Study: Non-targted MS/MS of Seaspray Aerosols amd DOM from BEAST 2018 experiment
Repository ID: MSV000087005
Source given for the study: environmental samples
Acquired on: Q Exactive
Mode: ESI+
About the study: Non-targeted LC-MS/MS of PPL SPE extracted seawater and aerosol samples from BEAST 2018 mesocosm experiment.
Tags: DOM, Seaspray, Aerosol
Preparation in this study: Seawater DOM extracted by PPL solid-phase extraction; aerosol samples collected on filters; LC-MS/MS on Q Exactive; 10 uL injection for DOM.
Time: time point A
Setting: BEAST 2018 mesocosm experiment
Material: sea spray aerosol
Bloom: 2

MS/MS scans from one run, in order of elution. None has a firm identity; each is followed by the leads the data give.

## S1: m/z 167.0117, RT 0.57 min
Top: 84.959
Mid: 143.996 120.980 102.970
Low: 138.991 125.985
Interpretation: Reads as inorganic or metal-containing ion. Estimated probability 0.80.

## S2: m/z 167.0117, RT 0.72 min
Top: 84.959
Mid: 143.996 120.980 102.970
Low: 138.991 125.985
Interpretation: Reads as inorganic or metal-containing ion. Estimated probability 0.80.

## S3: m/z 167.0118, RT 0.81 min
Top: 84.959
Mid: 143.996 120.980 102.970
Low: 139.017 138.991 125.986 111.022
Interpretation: Reads as inorganic or metal-containing ion. Estimated probability 0.80.

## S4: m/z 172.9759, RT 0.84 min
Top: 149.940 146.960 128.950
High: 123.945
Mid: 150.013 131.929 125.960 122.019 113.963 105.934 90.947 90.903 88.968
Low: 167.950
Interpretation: Reads as inorganic or metal-containing ion. Estimated probability 0.80.

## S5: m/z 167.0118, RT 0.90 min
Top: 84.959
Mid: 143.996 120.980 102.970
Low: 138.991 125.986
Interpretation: Reads as inorganic or metal-containing ion. Estimated probability 0.80.

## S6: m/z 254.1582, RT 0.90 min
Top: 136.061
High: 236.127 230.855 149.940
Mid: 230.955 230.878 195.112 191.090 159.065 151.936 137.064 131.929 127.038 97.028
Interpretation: Tentative composition C10H24NO6+. This spectrum alone may not be enough to confirm it.

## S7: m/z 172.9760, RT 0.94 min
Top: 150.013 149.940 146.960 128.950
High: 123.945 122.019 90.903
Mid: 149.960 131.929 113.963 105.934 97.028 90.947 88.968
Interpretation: Reads as inorganic or metal-containing ion. Estimated probability 0.80.

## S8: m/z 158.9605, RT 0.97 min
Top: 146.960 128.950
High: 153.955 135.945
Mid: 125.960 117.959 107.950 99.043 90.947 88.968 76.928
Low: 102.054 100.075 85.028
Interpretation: Reads as inorganic or metal-containing ion. Estimated probability 0.80.

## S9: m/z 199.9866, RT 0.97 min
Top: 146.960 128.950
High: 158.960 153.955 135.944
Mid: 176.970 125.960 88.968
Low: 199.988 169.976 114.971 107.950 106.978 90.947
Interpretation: Reads as inorganic or metal-containing ion. Estimated probability 0.80.

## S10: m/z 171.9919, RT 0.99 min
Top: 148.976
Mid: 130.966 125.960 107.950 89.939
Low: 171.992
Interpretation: Reads as inorganic or metal-containing ion. Estimated probability 0.80.

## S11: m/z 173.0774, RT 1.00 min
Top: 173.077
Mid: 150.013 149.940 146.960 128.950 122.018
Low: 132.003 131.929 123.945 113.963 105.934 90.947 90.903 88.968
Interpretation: Tentative composition C6H14NaO4+. This ion alone may not settle the call.

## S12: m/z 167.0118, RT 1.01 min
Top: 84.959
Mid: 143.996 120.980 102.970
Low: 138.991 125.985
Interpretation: Reads as inorganic or metal-containing ion. Estimated probability 0.80.

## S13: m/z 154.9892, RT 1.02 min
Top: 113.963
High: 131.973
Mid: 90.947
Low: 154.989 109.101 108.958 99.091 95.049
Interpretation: Likely iron adduct ion: FeC4H7N2O+. Estimated probability 0.92.

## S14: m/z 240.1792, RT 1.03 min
Top: 195.122 [C8H19O5+]
High: 89.059 [C4H9O2+]
Mid: 166.122 133.085
Low: 222.148 216.915 196.132 177.111 [C8H17O4+] 154.096 151.096 [C6H15O4+] 136.904 136.086 107.070 [C4H11O3+]
Interpretation: Likely 3,6,9,12-Tetraoxatetradecan-1-ol, CCOCCOCCOCCOCCO (C10H22O5, [M+NH4]+). Likely class: Organooxygen compounds. Estimated probability 0.71.
Chance of each structure for C10H22O5 [M+NH4]+: 3,6,9,12-Tetraoxatetradecan-1-ol, CCOCCOCCOCCOCCO: 71%; something else: 29%

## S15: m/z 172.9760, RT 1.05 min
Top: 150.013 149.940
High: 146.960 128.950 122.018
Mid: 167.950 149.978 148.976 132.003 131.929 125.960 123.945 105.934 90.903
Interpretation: Reads as inorganic or metal-containing ion. Estimated probability 0.80.

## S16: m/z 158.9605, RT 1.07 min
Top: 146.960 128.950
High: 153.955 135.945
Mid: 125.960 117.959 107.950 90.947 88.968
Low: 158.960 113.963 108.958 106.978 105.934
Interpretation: Reads as inorganic or metal-containing ion. Estimated probability 0.80.

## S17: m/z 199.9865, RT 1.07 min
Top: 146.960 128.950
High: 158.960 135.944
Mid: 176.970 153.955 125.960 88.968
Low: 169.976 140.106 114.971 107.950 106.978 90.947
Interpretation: Reads as inorganic or metal-containing ion. Estimated probability 0.80.

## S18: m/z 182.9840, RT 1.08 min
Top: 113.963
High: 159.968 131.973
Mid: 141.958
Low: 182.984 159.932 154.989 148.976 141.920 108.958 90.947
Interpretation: Reads as inorganic or metal-containing ion. Estimated probability 0.80.

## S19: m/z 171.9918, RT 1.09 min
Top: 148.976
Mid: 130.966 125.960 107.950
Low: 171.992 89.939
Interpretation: Reads as inorganic or metal-containing ion. Estimated probability 0.80.

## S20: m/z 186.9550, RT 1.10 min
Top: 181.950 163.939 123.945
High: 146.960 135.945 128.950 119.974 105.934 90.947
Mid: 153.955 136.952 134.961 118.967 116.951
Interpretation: Reads as inorganic or metal-containing ion. Estimated probability 0.80.

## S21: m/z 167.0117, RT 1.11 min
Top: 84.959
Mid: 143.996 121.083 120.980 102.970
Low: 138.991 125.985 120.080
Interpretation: Reads as inorganic or metal-containing ion. Estimated probability 0.80.

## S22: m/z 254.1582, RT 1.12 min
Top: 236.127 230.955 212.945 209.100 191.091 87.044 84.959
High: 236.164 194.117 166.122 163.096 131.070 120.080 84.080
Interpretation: Ion formula C10H24NO6+; adduct and structure open. This scan alone may not settle the call.

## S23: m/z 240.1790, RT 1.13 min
Top: 195.121 [C8H19O5+]
High: 89.059 [C4H9O2+]
Mid: 133.085
Low: 177.111 [C8H17O4+] 151.096 [C6H15O4+] 107.070 [C4H11O3+]
Interpretation: Likely 3,6,9,12-Tetraoxatetradecan-1-ol, CCOCCOCCOCCOCCO (C10H22O5, [M+NH4]+). Likely class: Organooxygen compounds. Estimated probability 0.73.
Chance of each structure for C10H22O5 [M+NH4]+: 3,6,9,12-Tetraoxatetradecan-1-ol, CCOCCOCCOCCOCCO: 73%; something else: 27%

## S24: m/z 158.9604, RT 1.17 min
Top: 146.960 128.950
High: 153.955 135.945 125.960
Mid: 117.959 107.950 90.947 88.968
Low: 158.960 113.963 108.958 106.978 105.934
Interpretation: Reads as inorganic or metal-containing ion. Estimated probability 0.80.

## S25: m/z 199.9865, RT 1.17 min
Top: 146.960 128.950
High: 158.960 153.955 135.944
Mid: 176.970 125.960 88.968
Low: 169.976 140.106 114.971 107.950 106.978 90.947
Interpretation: Reads as inorganic or metal-containing ion. Estimated probability 0.80.

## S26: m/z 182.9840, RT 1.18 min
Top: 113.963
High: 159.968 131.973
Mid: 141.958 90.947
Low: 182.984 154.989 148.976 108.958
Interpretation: Reads as inorganic or metal-containing ion. Estimated probability 0.80.

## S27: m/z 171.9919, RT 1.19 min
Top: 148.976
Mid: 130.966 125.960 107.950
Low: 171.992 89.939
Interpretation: Reads as inorganic or metal-containing ion. Estimated probability 0.80.

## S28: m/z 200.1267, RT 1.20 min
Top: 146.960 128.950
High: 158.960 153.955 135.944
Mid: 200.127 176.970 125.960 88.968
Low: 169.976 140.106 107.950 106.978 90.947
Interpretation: Reads as inorganic or metal-containing ion. Estimated probability 0.80.

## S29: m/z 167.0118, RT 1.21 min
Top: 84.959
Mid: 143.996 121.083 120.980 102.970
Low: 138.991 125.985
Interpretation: Reads as inorganic or metal-containing ion. Estimated probability 0.80.
